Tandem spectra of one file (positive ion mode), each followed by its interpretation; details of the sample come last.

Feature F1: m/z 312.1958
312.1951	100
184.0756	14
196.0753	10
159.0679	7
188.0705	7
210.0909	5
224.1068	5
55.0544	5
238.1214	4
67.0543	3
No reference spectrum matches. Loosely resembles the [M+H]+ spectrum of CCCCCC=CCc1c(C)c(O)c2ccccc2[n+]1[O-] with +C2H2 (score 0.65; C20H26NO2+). Candidate ion formulas, none certain: C20H26NO2+ 0.86. If right, neutral C20H25NO2, [M+H]+. If C20H26NO2+: fragment formulas: 224.1068 C15H14NO+, 210.0909 C14H12NO+, 196.0753 C13H10NO+, 188.0705 C11H10NO2+, 184.0756 C12H10NO+, 67.0543 C5H7+, 55.0544 C4H7+. tR 6.8 min.

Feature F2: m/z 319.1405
319.1393	100	precursor
277.1297	37	C13H17N4O3+ (loss of C2H2O)
108.0555	28	C5H6N3+
231.1245	23	C12H15N4O+ (loss of C3H4O3)
163.0608	17	C7H7N4O+
146.0347	16	C7H4N3O+
81.0445	9	C4H5N2+
233.1386	8	C12H17N4O+ (loss of C3H2O3)
136.0498	7	C6H6N3O+
148.0500	7	C7H6N3O+
Ion C15H19N4O4+, likely [M+H]+ of C15H18N4O4; structure open. Confidence 0.86. tR 5.3 min.

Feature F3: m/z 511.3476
185.1534	100	C11H21O2+
511.3474	16	precursor
71.0855	11	C5H11+
57.0701	8	C4H9+
339.2889	8
89.0597	6	C4H9O2+
81.0697	4
55.0545	3
98.9844	3
97.1008	3
Tentatively CCCCCCCCC(=O)OCCOCCOCCOCCOCCOCCOCCOCCO (C25H50O10, [M+H]+). Confidence 0.56. tR 7.0 min.
Ranked candidates for C25H50O10 [M+H]+: 56% CCCCCCCCC(=O)OCCOCCOCCOCCOCCOCCOCCOCCO | 44% none of these

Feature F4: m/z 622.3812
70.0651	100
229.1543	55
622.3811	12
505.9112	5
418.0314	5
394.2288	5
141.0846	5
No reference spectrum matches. No formula scored well. Low-mass fragments fit 70.0651 C4H8N+. tR 6.1 min.

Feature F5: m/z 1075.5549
255.1121	100
227.1177	87
70.0651	83	C4H8N+
511.2556	60
512.2578	40
256.1165	37
130.0652	37	C9H8N+
283.1073	34
228.1211	25
84.0808	22	C5H10N+
Ion C48H79N14O10S2+, likely [M+NH4]+ of C48H75N13O10S2; structure open. Confidence 0.75. tR 5.4 min.

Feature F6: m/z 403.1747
119.0491	100	C8H7O+
283.1169	12	C14H19O6+
265.1068	12	C14H17O5+
69.0335	9	C4H5O+
147.0650	7	C6H11O4+
105.0696	5	C8H9+
137.0598	5	C8H9O2+
129.0546	4	C6H9O3+
91.0542	3
109.0648	3
Ion C22H27O7+, likely [M+H]+ of C22H26O7; structure open. Class: Benzene and substituted derivatives. Confidence 0.88. tR 6.3 min.

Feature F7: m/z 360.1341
185.0707	100	C11H9N2O+
360.1340	72	precursor
314.1284	48	C20H16N3O+ (loss of CH2O2)
213.0654	32	C12H9N2O2+
167.0603	15	C11H7N2+ from *c1nccc2c1[nH]c1ccccc12
296.1200	8
169.0757	7	C11H9N2+ from *c1nccc2c1[nH]c1ccccc12
131.8802	6
Likely O=C(NC(Cc1ccccc1)C(=O)O)c1nccc2c1[nH]c1ccccc12 (C21H17N3O3, [M+H]+). Confidence 0.74. tR 6.7 min.
Ranked candidates for C21H17N3O3 [M+H]+: 74% O=C(NC(Cc1ccccc1)C(=O)O)c1nccc2c1[nH]c1ccccc12 | 26% none of these

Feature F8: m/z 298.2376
159.0676	100
220.2055	93	C15H26N+ (loss of C2H6O3)
238.2161	90	C15H28NO+ (loss of C2H4O2)
172.0753	56
280.2270	24	C17H30NO2+ (loss of H2O)
221.1893	21	C15H25O+ (loss of C2H7NO2)
86.0963	19	C5H12N+
166.1588	18	C11H20N+
69.0700	10	C5H9+
81.0692	9	C6H9+
Ion formula C17H32NO3+; adduct and structure open. Confidence 0.98. tR 7.1 min.

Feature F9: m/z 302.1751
302.1745	100	precursor
188.0702	15	C11H10NO2+
186.0901	10
159.0680	9	C10H9NO+•
84.0812	6	C5H10N+
109.1002	6	C8H13+
273.8931	6
299.7347	5
Ion formula probably C18H24NO3+. Confidence 0.74. tR 5.7 min.
Ranked candidates for C18H23NO3 [M+H]+: 12% CC12CCC3c4cccc([N+](=O)[O-])c4CCC3C1CCC2O | 4% C=CCN1C(=O)C2(OCCCO2)c2cc(CCCC)ccc21 | 3% CC12CCC3c4c(cccc4[N+](=O)[O-])CCC3C1CCC2O | 81% none of these

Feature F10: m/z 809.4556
70.0651	100	C4H8N+
809.4547	54	precursor
244.1287	43	C10H18N3O4+
791.4382	40
147.0767	21	C5H11N2O3+
86.0962	17	C5H12N+
120.0806	14	C8H10N+
112.1120	13	C7H14N+
324.2059	12	C20H26N3O+
72.0807	12	C4H10N+
Ion formula probably C41H61N8O9+. Confidence 0.67. tR 5.4 min.

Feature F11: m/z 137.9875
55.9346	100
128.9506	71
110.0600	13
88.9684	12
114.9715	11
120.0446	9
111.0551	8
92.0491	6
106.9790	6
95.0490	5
Reads as inorganic or metal-containing ion. Confidence 0.80. tR 6.3 min.

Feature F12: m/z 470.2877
470.2868	100	precursor
62.0602	44	C2H8NO+
117.0547	43	C5H9O3+
155.0101	36	C3H8O5P+
452.2768	30	C21H43NO7P+ (loss of H2O)
434.2689	29
98.9842	27	H4O4P+
240.0624	25	C7H15NO6P+
171.1378	23	C10H19O2+
57.0337	22	C3H5O+
Ion formula probably C21H45NO8P+. This ion alone may not settle the call. Confidence 0.78. tR 7.0 min.

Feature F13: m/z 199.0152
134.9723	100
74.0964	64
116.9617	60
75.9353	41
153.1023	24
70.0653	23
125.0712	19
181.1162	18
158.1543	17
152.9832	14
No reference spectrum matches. No formula scored well. tR 6.5 min.

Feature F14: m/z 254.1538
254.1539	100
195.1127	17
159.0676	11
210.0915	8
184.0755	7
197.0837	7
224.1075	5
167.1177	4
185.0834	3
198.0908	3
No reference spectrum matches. No formula scored well. Precursor loses C4H8 to 198.0908. tR 5.9 min.

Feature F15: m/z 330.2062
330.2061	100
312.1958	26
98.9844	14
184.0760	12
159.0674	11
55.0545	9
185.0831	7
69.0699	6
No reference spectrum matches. No formula scored well. Precursor loses H2O to 312.1958. Low-mass fragments fit 69.0699 C5H9+, 55.0545 C4H7+. tR 6.5 min.

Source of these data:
Organism or sample type: Pseudomonas aeruginosa
Acquired on: Q Exactive
Health: cystic fibrosis clinical isolate
Extract: methanol
Medium: Lysogeny Broth (LB)
Material: culture
Strain: isolate VVP11
Dataset: P aeruginosa specialized metabolome
